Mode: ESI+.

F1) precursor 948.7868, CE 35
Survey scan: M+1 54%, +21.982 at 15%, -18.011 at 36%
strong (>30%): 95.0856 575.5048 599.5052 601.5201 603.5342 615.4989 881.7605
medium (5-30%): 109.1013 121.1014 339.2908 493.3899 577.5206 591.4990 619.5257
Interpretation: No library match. No confident formula. Low-mass fragments fit 109.1013 C8H13+, 95.0856 C7H11+. Elutes at 9.0 min.

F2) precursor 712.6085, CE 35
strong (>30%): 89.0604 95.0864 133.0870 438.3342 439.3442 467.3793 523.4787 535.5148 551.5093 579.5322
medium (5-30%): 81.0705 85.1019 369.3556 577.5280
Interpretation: Ion formula probably C42H82NO7+. This scan alone may not settle the call. The spectrum may be mixed. Elutes at 9.0 min.

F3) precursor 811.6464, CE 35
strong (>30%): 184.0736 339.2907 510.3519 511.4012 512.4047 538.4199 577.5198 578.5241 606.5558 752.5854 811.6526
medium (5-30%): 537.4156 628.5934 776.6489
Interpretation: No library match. No confident formula. The spectrum may be mixed. Elutes at 9.0 min.

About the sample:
Sample origin: Homo sapiens
Mass spectrometer: Obitrap ID-X Tribrid
Sample metadata: method: reversed-phase C18, positive ESI, lipidomics; decomposition stage: Fresh; clinical group: deceased body donor; time: 2-10 days (fresh, pre-placement); material: tibial bone
Project: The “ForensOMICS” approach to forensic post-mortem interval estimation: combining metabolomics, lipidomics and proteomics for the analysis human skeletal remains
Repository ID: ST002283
